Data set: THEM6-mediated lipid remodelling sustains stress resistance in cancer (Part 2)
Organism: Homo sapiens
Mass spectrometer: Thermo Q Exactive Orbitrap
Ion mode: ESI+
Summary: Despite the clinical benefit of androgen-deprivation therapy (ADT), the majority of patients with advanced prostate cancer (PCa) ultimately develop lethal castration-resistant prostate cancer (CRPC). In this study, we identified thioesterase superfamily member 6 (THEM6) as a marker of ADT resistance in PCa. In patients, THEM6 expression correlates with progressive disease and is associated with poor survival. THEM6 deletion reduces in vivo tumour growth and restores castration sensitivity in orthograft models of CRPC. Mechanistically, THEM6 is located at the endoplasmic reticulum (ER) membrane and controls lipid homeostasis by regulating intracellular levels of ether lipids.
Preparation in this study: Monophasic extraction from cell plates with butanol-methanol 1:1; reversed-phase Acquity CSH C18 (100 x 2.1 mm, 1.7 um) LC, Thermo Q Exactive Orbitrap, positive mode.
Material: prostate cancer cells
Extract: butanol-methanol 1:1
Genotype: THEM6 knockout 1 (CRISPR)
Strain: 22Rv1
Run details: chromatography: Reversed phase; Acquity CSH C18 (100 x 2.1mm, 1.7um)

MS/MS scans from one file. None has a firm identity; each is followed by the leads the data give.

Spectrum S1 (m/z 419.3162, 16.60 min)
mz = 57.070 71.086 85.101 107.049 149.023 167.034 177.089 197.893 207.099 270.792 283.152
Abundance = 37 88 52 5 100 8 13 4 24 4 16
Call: Tentative formulas, best first: C26H43O4+ (65% of fragment height). Under C26H43O4+: assigned ions: 167.034 C8H7O4+, 149.023 C8H5O3+, 107.049 C7H7O+, 85.101 C6H13+, 71.086 C5H11+, 57.070 C4H9+. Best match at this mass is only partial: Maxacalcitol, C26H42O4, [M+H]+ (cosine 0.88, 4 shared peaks).

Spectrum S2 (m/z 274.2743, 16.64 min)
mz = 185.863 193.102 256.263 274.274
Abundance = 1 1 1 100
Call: The ion is C16H36NO2+.

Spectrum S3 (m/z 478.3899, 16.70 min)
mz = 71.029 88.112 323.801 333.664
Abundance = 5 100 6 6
ion = - [C5H14N+] - -
Call: Best ion formula, uncertain: C29H52NO4+. Class: Steroids and steroid derivatives.

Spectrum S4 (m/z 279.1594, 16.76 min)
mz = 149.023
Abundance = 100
ion = [C8H5O3+]
Call: [M+H]+ of C16H22O4; best candidate, uncertain: MEHP, CCCCC(CC)COC(=O)c1ccccc1C(=O)O. Class: Benzene and substituted derivatives.
Candidates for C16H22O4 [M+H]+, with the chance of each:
MEHP, CCCCC(CC)COC(=O)c1ccccc1C(=O)O: 65%
Octyl hydrogen phthalate, CCCCCCCCOC(=O)c1ccccc1C(=O)O: 4%
other: 31%

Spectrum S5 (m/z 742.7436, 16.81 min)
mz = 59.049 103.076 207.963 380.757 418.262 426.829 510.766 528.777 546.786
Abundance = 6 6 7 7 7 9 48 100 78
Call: Small ions: 103.076 C5H11O2+, 59.049 C3H7O+. Formula: undetermined. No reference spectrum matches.

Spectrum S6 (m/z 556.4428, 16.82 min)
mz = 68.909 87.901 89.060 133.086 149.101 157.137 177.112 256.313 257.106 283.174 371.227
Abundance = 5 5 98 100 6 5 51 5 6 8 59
ion = - - [C4H9O2+] [C6H13O3+] - - [C8H17O4+] - - - [C16H35O9+]
Call: Likely Octaethylene glycol monododecyl ether, CCCCCCCCCCCCOCCOCCOCCOCCOCCOCCOCCOCCO or a close isomer (C28H58O9, [M+NH4]+). Class: Organooxygen compounds.
Candidates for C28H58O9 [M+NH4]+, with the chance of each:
Octaethylene glycol monododecyl ether, CCCCCCCCCCCCOCCOCCOCCOCCOCCOCCOCCOCCO: 75%
other: 25%

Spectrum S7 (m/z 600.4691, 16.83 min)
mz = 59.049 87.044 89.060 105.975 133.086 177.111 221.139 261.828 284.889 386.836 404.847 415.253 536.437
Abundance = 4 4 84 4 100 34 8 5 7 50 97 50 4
ion = [C3H7O+] [C4H7O2+] [C4H9O2+] - [C6H13O3+] [C8H17O4+] [C10H21O5+] - - - - [C18H39O10+] -
Call: Likely Polidocanol, CCCCCCCCCCCCOCCOCCOCCOCCOCCOCCOCCOCCOCCO or a close isomer (C30H62O10, [M+NH4]+). Class: Organooxygen compounds.
Candidates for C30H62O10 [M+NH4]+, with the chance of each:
Polidocanol, CCCCCCCCCCCCOCCOCCOCCOCCOCCOCCOCCOCCOCCO: 88%
other: 12%

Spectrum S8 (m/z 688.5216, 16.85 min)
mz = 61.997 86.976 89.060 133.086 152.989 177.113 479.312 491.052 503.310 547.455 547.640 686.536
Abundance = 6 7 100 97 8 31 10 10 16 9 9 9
ion = - - [C4H9O2+] [C6H13O3+] - [C8H17O4+] - - - [C31H63O7+] - -
Call: Likely formula C34H70O12 ([M+NH4]+, ion C34H74NO12+). Class: Organooxygen compounds.
Candidates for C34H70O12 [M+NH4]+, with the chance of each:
CCCCCCCCCCCCOCCOCCOCCOCCOCCOCCOCCOCCOCCOCCOCCO: 36%
CCCCCCCCCCC(C)OCCOCCOCCOCCOCCOCCOCCOCCOCCOCCOCCO (in silico): 4%
other: 60%

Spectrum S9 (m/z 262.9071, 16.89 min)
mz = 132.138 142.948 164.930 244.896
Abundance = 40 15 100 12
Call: Reads as inorganic or metal-containing ion.

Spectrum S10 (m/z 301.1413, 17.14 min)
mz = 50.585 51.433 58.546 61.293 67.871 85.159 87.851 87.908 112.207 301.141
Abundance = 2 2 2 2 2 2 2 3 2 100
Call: The ion is C16H22NaO4+. This ion alone may not settle the call.

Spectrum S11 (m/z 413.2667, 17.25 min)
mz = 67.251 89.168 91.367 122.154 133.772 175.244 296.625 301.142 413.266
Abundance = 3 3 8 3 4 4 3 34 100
ion = - - - - - - - [C16H22NaO4+] [C24H38NaO4+ (precursor)]
Call: Tentatively Dioctyl Phthalate, CCCCCCCCOC(=O)c1ccccc1C(=O)OCCCCCCCC or a related isomer (C24H38O4, [M+Na]+). Class: Benzene and substituted derivatives. A better scan would help confirm this.
Candidates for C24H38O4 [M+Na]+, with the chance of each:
Dioctyl Phthalate, CCCCCCCCOC(=O)c1ccccc1C(=O)OCCCCCCCC: 42%
Diisooctyl phthalate, CC(C)CCCCCOC(=O)c1ccccc1C(=O)OCCCCCC(C)C: 13%
other: 45%

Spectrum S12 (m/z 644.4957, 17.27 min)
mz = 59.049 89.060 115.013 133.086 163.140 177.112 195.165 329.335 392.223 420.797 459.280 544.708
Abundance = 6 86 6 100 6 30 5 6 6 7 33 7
ion = [C3H7O+] [C4H9O2+] - [C6H13O3+] - [C8H17O4+] - - - - [C20H43O11+] -
Call: Likely formula C32H66O11 ([M+NH4]+, ion C32H70NO11+). Class: Organooxygen compounds.
Candidates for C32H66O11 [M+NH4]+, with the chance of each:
CCCCCCCCCCCCOCCOCCOCCOCCOCCOCCOCCOCCOCCOCCO: 37%
CC(C)CC(C)CC(CC(C)C)OCCOCCOCCOCCOCCOCCOCCOCCOCCOCCO: 6%
CCCCCCCCCCC(C)OCCOCCOCCOCCOCCOCCOCCOCCOCCOCCO (in silico): 4%
other: 53%

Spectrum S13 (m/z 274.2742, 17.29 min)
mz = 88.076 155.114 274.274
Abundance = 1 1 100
ion = [C4H10NO+] - [C16H36NO2+ (precursor)]
Call: The ion is C16H36NO2+. A better scan would help confirm this.
Candidates, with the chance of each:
Palmitic acid, CCCCCCCCCCCCCCCC(=O)O as [M+NH4]+: 30%
Lauryldiethanolamine, CCCCCCCCCCCCN(CCO)CCO as [M+H]+: 8%
other: 62%

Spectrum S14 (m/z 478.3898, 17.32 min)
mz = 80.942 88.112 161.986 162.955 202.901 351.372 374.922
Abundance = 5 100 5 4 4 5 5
ion = - [C5H14N+] - - - - -
Call: Best ion formula, uncertain: C29H52NO4+. Class: Steroids and steroid derivatives.

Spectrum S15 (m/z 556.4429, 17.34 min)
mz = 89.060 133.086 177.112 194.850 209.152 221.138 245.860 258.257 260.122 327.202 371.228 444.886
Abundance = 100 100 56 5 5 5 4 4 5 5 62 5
ion = [C4H9O2+] [C6H13O3+] [C8H17O4+] - - [C10H21O5+] - - - [C14H31O8+] [C16H35O9+] -
Call: Likely Octaethylene glycol monododecyl ether, CCCCCCCCCCCCOCCOCCOCCOCCOCCOCCOCCOCCO or a close isomer (C28H58O9, [M+NH4]+). Class: Organooxygen compounds.
Candidates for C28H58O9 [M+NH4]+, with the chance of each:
Octaethylene glycol monododecyl ether, CCCCCCCCCCCCOCCOCCOCCOCCOCCOCCOCCOCCO: 75%
other: 25%

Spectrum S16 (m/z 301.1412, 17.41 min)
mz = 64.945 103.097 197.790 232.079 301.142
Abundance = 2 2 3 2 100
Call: The ion is C16H22NaO4+. This ion alone may not settle the call.
